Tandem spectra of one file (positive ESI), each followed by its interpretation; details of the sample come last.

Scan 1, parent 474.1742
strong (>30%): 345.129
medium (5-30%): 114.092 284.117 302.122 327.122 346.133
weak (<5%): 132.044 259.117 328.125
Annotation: [M+H]+ of C20H23N7O7, probably Folinic acid, Nc1nc(=O)c2c([nH]1)NCC(CNc1ccc(C(=O)NC(CCC(=O)O)C(=O)O)cc1)N2C=O. Confidence 0.74. Retention time: 66 s.
Ranked candidates for C20H23N7O7 [M+H]+: Folinic acid, Nc1nc(=O)c2c([nH]1)NCC(CNc1ccc(C(=O)NC(CCC(=O)O)C(=O)O)cc1)N2C=O: 0.74; CN1C(=O)c2nc(N)nc(=O)n2CC1CNc1ccc(C(=O)NC(CCC(=O)O)C(=O)O)cc1: 0.05; 10-Formyltetrahydrofolate, Nc1nc2c(c(=O)[nH]1)NC(CN(C=O)c1ccc(C(=O)NC(CCC(=O)O)C(=O)O)cc1)CN2: 0.03; something else: 0.18

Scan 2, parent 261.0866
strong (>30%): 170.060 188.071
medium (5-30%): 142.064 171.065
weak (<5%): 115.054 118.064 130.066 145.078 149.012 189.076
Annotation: Assigned ions: 188.071 C11H10NO2+, 170.060 C11H8NO+. [M+H]+ of C13H12N2O4; best candidate, uncertain: O=C(O)C1Cc2c([nH]c3ccccc23)C(C(=O)O)N1. Confidence 0.59. Retention time: 110 s.
Ranked candidates for C13H12N2O4 [M+H]+: O=C(O)C1Cc2c([nH]c3ccccc23)C(C(=O)O)N1: 0.59; something else: 0.41

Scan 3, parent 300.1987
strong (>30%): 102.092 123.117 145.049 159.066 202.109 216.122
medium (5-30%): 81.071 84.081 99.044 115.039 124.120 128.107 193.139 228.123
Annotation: Reads as magnesium adduct ion (MgC12H31NO4Na+). Confidence 0.56. Retention time: 212 s.

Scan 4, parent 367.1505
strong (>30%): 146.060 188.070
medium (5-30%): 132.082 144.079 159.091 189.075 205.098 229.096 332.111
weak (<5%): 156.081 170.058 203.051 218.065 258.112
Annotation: Fragments: 205.098 C11H13N2O2+, 188.070 C11H10NO2+, 146.060 C9H8NO+, 132.082 C9H10N+. [M+H]+ of C17H22N2O7; best candidate, uncertain: 1-beta-D-Glucopyranosyl-L-tryptophan, NC(Cc1cn(C2OC(CO)C(O)C(O)C2O)c2ccccc12)C(=O)O. Class: Nucleoside and nucleotide analogues. Confidence 0.68. Retention time: 54 s.
Ranked candidates for C17H22N2O7 [M+H]+: 1-beta-D-Glucopyranosyl-L-tryptophan, NC(Cc1cn(C2OC(CO)C(O)C(O)C2O)c2ccccc12)C(=O)O: 0.68; Tryptophan 2-C-mannoside, NC(Cc1c(C2OC(CO)C(O)C(O)C2O)[nH]c2ccccc12)C(=O)O: 0.09; something else: 0.23

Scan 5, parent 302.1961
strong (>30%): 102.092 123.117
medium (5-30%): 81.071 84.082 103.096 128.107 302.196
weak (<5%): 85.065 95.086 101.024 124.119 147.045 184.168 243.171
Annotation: Main product ions: 128.107 C7H14NO+, 123.117 C9H15+, 102.092 C5H12NO+, 81.071 C6H9+. [M+H]+ of C15H27NO5; best candidate, uncertain: CC1(C)CC(OC(=O)CCC(=O)O)CC(C)(C)N1CCO. Confidence 0.66. Retention time: 52 s.
Ranked candidates for C15H27NO5 [M+H]+: CC1(C)CC(OC(=O)CCC(=O)O)CC(C)(C)N1CCO: 0.66; CC1(C)CC(O)CC(C)(C)N1CCOC(=O)CCC(=O)O: 0.05; CCON1C(C)(C)CC(OC(=O)CCC(=O)O)CC1(C)C: 0.04; CC(O)N1C(C)(C)CC(OC(=O)CCC(=O)O)CC1(C)C: 0.03; something else: 0.22

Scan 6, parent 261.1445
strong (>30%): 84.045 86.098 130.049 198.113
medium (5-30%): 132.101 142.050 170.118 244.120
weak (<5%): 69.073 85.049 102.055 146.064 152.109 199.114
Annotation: Ion C11H21N2O5+, likely [M+H]+ of C11H20N2O5; structure open. This scan alone may not settle the call. Confidence 0.93. Retention time: 60 s.
Ranked candidates for C11H20N2O5 [M+H]+: gamma-Glutamylleucine, CC(C)CC(NC(=O)CCC(N)C(=O)O)C(=O)O: 0.09; gamma-Glu-Ile, CCC(C)C(NC(=O)CCC(N)C(=O)O)C(=O)O: 0.06; something else: 0.85

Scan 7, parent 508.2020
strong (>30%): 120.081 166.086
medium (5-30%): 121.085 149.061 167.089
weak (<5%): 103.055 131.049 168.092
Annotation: Best ion formula, uncertain: C21H34NO13+. This ion alone may not settle the call. Confidence 0.52. Retention time: 32 s.

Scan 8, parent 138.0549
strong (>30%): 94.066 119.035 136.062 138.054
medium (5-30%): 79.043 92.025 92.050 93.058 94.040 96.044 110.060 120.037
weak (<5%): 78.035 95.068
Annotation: Fragments: 110.060 C6H8NO+, 92.050 C6H6N+. Composition C7H8NO2+; not identified further. Retention time: 20 s.

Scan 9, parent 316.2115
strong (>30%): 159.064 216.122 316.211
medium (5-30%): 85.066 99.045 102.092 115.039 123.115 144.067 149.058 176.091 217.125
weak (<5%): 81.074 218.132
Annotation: Ion C16H30NO5+, likely [M+H]+ of C16H29NO5; structure open. This scan alone may not settle the call. Confidence 0.81. Retention time: 95 s.
Ranked candidates for C16H29NO5 [M+H]+: COC(=O)CCC(=O)OCCN1C(C)(C)CC(O)CC1(C)C: 0.09; CC1(C)CC(OC(=O)CCCC(=O)O)CC(C)(C)N1CCO (in silico): 0.03; something else: 0.88

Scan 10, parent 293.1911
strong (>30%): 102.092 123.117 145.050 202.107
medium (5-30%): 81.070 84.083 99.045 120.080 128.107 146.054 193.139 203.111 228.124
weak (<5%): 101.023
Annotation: By mass alone: 128.107 C7H14NO+, 123.117 C9H15+, 102.092 C5H12NO+, 81.070 C6H9+. Retention time: 192 s.

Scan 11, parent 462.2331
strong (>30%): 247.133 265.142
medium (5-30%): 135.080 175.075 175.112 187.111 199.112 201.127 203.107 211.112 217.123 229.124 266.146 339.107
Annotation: Fragments: 247.133 C15H19O3+, 203.107 C13H15O2+. Ion C21H36NO10+, likely [M+NH4]+ of C21H32O10; structure open. Confidence 0.98. Retention time: 115 s.

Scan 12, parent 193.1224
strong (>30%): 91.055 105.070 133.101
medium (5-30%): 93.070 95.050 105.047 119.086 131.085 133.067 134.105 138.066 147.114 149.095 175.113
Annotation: Best ion formula, uncertain: C12H17O2+. The call may need more than this one scan. Confidence 0.66. Retention time: 189 s.

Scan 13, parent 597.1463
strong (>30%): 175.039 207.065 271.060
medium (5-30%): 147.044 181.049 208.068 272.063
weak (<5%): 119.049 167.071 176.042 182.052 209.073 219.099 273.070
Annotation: Best ion formula, uncertain: C26H29O16+. Confidence 0.79. Retention time: 220 s.

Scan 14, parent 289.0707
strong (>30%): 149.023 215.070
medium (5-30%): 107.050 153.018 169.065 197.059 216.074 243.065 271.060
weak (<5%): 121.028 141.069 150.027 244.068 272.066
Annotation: Fragment formulas: 271.060 C15H11O5+, 215.070 C13H11O3+, 149.023 C8H5O3+. [M+H]+ of C15H12O6; best candidate, uncertain: Dihydrokaempferol, O=C1c2c(O)cc(O)cc2OC(c2ccc(O)cc2)C1O. Class: Flavonoids. Confidence 0.54. Retention time: 188 s.
Ranked candidates for C15H12O6 [M+H]+: Dihydrokaempferol, O=C1c2c(O)cc(O)cc2OC(c2ccc(O)cc2)C1O: 0.54; something else: 0.46

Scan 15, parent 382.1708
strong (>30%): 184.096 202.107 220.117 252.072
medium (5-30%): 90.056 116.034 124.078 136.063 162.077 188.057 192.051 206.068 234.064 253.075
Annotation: Fragments: 252.072 C8H14NO8+, 220.117 C9H18NO5+. Tentatively CC(C)(COC1OC(CO)C(O)C(O)C1O)C(O)C(=O)NCCC(=O)O or a related isomer (C15H27NO10, [M+H]+). Class: Fatty Acyls. Confidence 0.54. Retention time: 45 s.
Ranked candidates for C15H27NO10 [M+H]+: CC(C)(COC1OC(CO)C(O)C(O)C1O)C(O)C(=O)NCCC(=O)O: 0.23; something else: 0.77

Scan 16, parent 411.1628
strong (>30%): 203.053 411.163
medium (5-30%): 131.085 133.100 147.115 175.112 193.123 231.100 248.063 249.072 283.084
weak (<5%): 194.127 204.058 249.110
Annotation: Main product ions: 203.053 C6H12NaO6+, 193.123 C12H17O2+. Ion C18H28NaO9+, likely [M+Na]+ of C18H28O9; structure open. Confidence 0.87. Retention time: 182 s.

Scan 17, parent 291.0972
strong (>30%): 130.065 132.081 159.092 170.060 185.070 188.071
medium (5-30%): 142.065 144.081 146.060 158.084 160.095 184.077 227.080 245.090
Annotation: [M+H]+ of C14H14N2O5; best candidate, uncertain: Malonyltryptophan, O=C(O)CC(=O)NC(Cc1c[nH]c2ccccc12)C(=O)O. Confidence 0.66. Retention time: 214 s.
Ranked candidates for C14H14N2O5 [M+H]+: Malonyltryptophan, O=C(O)CC(=O)NC(Cc1c[nH]c2ccccc12)C(=O)O: 0.66; something else: 0.34

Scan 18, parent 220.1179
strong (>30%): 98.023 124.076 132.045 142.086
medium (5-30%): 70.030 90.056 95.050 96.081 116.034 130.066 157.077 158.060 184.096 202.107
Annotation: Fragment formulas: 142.086 C7H12NO2+, 132.045 C8H6NO+, 124.076 C7H10NO+, 98.023 C4H4NO2+. [M+H]+ of C9H17NO5, probably pantothenic acid, CC(C)(CO)C(O)C(=O)NCCC(=O)O. Class: Organooxygen compounds. Confidence 0.81. Retention time: 39 s.
Ranked candidates for C9H17NO5 [M+H]+: pantothenic acid, CC(C)(CO)C(O)C(=O)NCCC(=O)O: 0.81; 3-[(3,5-dihydroxy-3-methylpentanoyl)amino]propanoic acid, CC(O)(CCO)CC(=O)NCCC(=O)O: 0.03; something else: 0.16

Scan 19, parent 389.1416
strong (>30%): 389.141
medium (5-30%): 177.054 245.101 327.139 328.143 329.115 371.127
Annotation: Composition C15H26NaO10+; not identified further. This scan alone may not settle the call. Retention time: 163 s.

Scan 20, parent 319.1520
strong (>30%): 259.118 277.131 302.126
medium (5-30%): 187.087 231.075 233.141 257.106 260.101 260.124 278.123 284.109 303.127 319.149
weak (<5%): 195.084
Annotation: Fragments: 302.126 C14H16N5O3+, 277.131 C13H17N4O3+, 187.087 C11H11N2O+. Best ion formula, uncertain: C14H19N6O3+. Confidence 0.77. Retention time: 128 s.

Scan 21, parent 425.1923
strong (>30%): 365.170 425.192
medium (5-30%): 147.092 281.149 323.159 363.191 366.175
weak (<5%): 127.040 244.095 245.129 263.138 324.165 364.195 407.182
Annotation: Best ion formula, uncertain: C20H29N2O8+. The call may need more than this one scan. Confidence 0.72. Retention time: 205 s.

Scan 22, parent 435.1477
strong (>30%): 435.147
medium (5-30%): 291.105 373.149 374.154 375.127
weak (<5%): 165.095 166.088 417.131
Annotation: Fragments: 375.127 C14H24NaO10+, 291.105 C10H20NaO8+. Ion C16H28NaO12+, likely [M+Na]+ of C16H28O12; structure open. Retention time: 41 s.

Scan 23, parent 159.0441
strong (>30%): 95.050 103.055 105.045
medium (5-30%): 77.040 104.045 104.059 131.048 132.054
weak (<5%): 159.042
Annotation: Best ion formula, uncertain: C10H7O2+. This scan alone may not settle the call. Confidence 0.72. Retention time: 169 s.

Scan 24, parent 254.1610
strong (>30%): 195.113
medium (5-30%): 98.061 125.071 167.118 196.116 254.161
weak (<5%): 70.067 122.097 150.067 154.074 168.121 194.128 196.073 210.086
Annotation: Peaks explained: 195.113 C10H15N2O2+, 194.128 C10H16N3O+, 167.118 C9H15N2O+, 125.071 C6H9N2O+, 98.061 C5H8NO+. Tentatively Verpacamide A, NC(N)=NCCCC1NC(=O)C2CCCN2C1=O or a related isomer (C11H19N5O2, [M+H]+). Class: Carboxylic acids and derivatives. Confidence 0.68. Retention time: 26 s.
Ranked candidates for C11H19N5O2 [M+H]+: Verpacamide A, NC(N)=NCCCC1NC(=O)C2CCCN2C1=O: 0.68; something else: 0.32

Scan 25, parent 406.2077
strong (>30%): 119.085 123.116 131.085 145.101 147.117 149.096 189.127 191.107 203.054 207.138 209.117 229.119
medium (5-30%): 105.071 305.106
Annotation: Ion C18H32NO9+, likely [M+NH4]+ of C18H28O9; structure open. Confidence 0.90. Retention time: 192 s.

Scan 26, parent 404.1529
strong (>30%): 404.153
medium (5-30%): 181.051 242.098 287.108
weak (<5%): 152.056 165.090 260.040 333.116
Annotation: Composition C15H27NNaO10+; not identified further. This ion alone may not settle the call. Retention time: 46 s.

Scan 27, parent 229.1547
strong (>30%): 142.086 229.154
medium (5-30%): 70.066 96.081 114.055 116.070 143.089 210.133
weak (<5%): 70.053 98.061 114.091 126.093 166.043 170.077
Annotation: Composition C11H21N2O3+; not identified further. This scan alone may not settle the call. Confidence 0.97. Retention time: 22 s.
Ranked candidates: Tmap, CC(C(=O)N1CCCC1C(=O)[O-])[N+](C)(C)C as [M]+: 0.30; C[N+](C)(C)CCC(=O)N1CCCC1C(=O)O as [M]+ (in silico): 0.03; something else: 0.67

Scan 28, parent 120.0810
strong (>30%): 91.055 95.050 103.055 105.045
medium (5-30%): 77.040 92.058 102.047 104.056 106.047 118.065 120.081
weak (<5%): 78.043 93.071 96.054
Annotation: Fragments: 103.055 C8H7+, 91.055 C7H7+. Composition C8H10N+; not identified further. Retention time: 33 s.

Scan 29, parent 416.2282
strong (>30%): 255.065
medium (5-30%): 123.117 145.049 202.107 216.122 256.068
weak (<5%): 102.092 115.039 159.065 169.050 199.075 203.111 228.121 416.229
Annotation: Composition C20H34NO8+; not identified further. This scan alone may not settle the call. Some main peaks are unassigned, so the spectrum may be mixed. Retention time: 208 s.

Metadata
Source given for the study: food metagenome
Mass spectrometer: maXis
Sample: extract: ethanol-water; material: beverage; method: C18 reverse phase, positive ESI, maXis Impact HD
Study: GFOP - Food - Plate1-26;28
Keywords: Food, Global FoodOmics, GFOP, Beverage
